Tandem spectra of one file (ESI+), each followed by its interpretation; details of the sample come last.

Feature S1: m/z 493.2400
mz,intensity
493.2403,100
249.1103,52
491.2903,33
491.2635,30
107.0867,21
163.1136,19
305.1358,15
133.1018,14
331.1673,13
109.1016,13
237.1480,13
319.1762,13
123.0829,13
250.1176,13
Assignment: Low-mass fragments fit 133.1018 C10H13+, 109.1016 C8H13+. No confident formula. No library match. RT 282 s.

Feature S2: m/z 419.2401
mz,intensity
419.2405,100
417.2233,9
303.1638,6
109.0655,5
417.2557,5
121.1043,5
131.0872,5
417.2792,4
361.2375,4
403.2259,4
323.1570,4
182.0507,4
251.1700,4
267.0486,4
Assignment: Tentative composition C22H36NaO6+. RT 282 s.

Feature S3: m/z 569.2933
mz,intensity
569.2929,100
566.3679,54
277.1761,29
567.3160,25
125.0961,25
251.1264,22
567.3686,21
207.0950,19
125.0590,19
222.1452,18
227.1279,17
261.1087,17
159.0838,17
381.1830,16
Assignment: No confident formula. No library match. RT 285 s.

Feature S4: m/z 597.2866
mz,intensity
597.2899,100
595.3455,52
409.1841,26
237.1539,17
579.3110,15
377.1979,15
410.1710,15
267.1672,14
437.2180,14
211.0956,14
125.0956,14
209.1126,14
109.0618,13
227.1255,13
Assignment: Tentative composition C28H46NaO12+. Another ion of the same compound would help confirm this. RT 292 s.

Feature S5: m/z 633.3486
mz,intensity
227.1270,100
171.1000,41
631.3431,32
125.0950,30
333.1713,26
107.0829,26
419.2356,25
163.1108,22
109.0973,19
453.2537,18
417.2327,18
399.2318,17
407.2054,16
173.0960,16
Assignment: No confident formula. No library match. RT 296 s.

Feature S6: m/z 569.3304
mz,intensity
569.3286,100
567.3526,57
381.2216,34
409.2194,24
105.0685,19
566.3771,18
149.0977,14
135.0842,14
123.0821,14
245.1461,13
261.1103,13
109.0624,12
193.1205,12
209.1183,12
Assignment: No confident formula. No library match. RT 297 s.

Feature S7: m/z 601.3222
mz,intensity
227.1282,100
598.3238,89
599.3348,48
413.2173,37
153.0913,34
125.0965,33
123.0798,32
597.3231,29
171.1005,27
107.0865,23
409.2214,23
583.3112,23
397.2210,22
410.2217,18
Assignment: Tentative composition C30H49O12+. RT 302 s.

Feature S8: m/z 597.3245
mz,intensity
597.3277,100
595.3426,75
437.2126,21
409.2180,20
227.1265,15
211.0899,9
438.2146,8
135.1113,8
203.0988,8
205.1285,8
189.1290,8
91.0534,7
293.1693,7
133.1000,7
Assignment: Ion formula C29H50NaO11+; adduct and structure open. A better scan would help confirm this. RT 304 s.

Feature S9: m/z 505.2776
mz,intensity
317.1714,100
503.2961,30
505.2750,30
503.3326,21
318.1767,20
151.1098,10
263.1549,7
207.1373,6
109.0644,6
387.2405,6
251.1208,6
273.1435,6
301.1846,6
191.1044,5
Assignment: Tentative composition C26H42NaO8+. Estimated probability 0.58. RT 304 s.
Peak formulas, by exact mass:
- 109.0644 = C7H9O+
- 151.1098 = C8H16NaO+
- 191.1044 = C10H16NaO2+
- 207.1373 = C13H19O2+
- 317.1714 = C17H26NaO4+
- 505.2750 = C26H42NaO8+ (precursor)

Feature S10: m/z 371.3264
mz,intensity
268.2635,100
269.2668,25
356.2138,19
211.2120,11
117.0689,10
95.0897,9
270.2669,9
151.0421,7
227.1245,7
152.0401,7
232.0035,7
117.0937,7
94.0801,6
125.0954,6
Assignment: Tentative composition C21H43N2O3+. Estimated probability 0.81. RT 305 s.
Peak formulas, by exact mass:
- 117.0689 = C9H9+
- 125.0954 = C8H13O+
- 268.2635 = C17H34NO+

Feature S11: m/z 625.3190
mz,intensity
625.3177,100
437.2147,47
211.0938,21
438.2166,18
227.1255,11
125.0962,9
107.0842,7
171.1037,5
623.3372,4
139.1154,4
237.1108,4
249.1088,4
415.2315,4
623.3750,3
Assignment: Tentative composition C30H50NaO12+. Estimated probability 0.60. RT 308 s.
Peak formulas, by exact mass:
- 125.0962 = C8H13O+
- 211.0938 = C9H16NaO4+
- 227.1255 = C10H20NaO4+
- 249.1088 = C12H18NaO4+
- 625.3177 = C30H50NaO12+ (precursor)
Structure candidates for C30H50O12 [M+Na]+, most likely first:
- CC(CC(=O)O)OC1OC(COC(=O)C(C)(C)C)C(OC(=O)C(C)(C)C)C(OC(=O)C(C)(C)C)C1OC(=O)C(C)(C)C (29%)
- other (71%)

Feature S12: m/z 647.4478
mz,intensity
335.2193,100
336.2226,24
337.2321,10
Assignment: Tentative composition C36H64NaO8+. Estimated probability 0.80. RT 311 s.

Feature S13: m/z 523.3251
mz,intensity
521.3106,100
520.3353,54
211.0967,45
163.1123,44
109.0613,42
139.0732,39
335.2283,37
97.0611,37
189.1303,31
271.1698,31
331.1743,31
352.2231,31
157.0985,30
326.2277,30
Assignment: Low-mass fragments fit 163.1123 C11H15O+. No confident formula. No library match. RT 314 s.

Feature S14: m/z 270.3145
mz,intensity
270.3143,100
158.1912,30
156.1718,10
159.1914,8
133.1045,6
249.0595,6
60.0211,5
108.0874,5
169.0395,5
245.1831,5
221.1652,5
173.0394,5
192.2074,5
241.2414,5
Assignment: Tentative composition C18H40N+. RT 314 s.

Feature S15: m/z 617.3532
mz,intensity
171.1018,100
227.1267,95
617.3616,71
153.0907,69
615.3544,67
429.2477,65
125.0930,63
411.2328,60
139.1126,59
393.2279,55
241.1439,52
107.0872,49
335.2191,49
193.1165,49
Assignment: Low-mass fragments fit 139.1126 C9H15O+. No confident formula. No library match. RT 316 s.

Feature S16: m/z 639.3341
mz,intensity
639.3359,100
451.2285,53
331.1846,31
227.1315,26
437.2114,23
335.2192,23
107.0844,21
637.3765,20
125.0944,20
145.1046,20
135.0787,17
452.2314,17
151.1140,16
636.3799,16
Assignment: Tentative composition C31H52NaO12+. Another ion of the same compound would help confirm this. RT 316 s.

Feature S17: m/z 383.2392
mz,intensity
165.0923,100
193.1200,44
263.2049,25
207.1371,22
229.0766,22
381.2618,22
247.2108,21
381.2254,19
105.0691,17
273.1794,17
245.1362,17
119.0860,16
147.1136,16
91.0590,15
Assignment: Low-mass fragments fit 119.0860 C9H11+, 105.0691 C8H9+. No confident formula. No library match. RT 318 s.

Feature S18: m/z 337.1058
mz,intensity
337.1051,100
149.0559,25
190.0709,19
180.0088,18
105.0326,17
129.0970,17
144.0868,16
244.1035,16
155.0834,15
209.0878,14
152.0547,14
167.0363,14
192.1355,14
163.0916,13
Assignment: Tentative composition C18H18NaO5+. Another ion of the same compound would help confirm this. Some main peaks are unassigned, so the spectrum may be mixed. RT 319 s.

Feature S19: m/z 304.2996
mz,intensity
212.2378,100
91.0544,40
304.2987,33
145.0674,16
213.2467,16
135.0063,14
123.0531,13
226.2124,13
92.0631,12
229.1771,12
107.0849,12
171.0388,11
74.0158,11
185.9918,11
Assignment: Ion formula C21H38N+; adduct and structure open. RT 325 s.

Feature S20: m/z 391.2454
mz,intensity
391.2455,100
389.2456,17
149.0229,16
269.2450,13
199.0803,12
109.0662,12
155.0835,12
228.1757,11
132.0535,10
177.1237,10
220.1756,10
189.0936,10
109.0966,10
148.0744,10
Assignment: Tentative composition C21H36NaO5+. RT 330 s.

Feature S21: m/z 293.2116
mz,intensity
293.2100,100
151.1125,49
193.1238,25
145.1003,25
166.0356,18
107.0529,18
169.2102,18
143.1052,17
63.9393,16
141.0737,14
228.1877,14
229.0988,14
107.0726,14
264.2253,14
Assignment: Low-mass fragments fit 151.1125 C10H15O+, 145.1003 C11H13+. No confident formula. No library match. RT 330 s.

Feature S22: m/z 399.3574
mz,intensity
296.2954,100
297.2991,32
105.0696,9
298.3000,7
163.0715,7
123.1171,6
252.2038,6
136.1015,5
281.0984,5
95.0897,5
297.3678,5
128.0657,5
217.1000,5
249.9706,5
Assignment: C23H47N2O3+; most likely C23H46N2O3 as [M+H]+. No structure assigned. Class: Carboxylic acids and derivatives. Estimated probability 0.90. RT 333 s.
Peak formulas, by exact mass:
- 105.0696 = C8H9+
- 123.1171 = C9H15+
- 296.2954 = C19H38NO+
Structure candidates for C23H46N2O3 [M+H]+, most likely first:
- pendecamaine, CCCCCCCCCCCCCCCC(=O)NCCC[N+](C)(C)CC(=O)[O-] (49%)
- other (51%)

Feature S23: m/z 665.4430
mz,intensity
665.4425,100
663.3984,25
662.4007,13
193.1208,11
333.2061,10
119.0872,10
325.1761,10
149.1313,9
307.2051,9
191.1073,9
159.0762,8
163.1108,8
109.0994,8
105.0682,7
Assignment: Low-mass fragments fit 159.0762 C6H11N2O3+. No confident formula. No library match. RT 338 s.

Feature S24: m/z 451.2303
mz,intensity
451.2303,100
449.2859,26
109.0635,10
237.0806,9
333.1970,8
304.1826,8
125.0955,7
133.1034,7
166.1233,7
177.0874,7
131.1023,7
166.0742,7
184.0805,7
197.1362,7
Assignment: Low-mass fragments fit 166.1233 C10H16NO+. No confident formula. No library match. RT 340 s.

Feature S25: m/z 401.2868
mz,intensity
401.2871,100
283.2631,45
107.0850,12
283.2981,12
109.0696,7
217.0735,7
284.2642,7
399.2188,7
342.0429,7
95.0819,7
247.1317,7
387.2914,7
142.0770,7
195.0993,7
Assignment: Low-mass fragments fit 107.0850 C8H11+. No confident formula. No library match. RT 342 s.

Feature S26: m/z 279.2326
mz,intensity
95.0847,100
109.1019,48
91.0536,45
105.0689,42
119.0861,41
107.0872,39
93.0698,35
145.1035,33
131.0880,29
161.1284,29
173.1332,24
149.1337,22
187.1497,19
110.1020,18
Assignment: Ion formula C18H31O2+; adduct and structure open. RT 342 s.

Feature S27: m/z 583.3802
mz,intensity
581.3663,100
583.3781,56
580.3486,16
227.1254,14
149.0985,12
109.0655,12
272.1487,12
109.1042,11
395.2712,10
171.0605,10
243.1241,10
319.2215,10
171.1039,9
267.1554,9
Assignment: Low-mass fragments fit 109.0655 C7H9O+. No confident formula. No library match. RT 346 s.

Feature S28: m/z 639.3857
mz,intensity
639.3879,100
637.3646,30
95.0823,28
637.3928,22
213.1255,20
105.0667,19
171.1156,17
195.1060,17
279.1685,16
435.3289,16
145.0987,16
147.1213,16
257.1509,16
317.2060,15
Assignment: Tentative composition C36H56NaO8+. RT 349 s.

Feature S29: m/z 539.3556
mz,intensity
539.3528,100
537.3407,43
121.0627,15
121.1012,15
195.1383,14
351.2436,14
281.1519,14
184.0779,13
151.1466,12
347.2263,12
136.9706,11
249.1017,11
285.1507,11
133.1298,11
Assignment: Low-mass fragments fit 121.1012 C9H13+. No confident formula. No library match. RT 359 s.

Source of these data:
Organism listed for the study: Homo sapiens
Acquired on: maXis
Preparation in this study: Swabs of laptop surface extracted and analysed by LC-MS/MS on a Bruker maXis instrument.
Study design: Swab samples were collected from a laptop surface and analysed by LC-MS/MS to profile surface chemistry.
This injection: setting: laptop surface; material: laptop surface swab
Study: laptop v3
MassIVE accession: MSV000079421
